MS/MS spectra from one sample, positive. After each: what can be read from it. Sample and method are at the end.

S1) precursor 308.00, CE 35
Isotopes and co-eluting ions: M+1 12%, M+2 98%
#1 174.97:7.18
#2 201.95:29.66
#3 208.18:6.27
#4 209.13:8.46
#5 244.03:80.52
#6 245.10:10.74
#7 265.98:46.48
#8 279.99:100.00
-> Reads as inorganic or metal-containing ion. This scan alone may not settle the call. Estimated probability 0.78. tR 55.3 min.

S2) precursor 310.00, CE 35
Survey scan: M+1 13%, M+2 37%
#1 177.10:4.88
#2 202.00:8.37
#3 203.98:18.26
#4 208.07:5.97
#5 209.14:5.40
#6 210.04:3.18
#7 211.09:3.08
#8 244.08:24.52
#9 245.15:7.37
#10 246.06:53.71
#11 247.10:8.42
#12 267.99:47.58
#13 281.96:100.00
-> Reads as inorganic or metal-containing ion. This scan alone may not settle the call. Estimated probability 0.78. tR 55.4 min.

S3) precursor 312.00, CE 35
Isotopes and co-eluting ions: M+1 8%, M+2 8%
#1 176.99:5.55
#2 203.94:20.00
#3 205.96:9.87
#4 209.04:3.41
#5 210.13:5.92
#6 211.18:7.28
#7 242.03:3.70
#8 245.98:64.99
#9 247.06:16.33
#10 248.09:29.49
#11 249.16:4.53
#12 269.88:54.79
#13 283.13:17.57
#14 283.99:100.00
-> Reads as inorganic or metal-containing ion. This scan alone may not settle the call. Estimated probability 0.78. tR 55.4 min.

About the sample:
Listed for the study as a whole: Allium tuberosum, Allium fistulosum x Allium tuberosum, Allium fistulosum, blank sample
Mass spectrometer: LTQ-FT (Thermo Fisher Scientific)
Run details: cultivar: Kinumidori; organism: Allium tuberosum; tissue: leaf
Study: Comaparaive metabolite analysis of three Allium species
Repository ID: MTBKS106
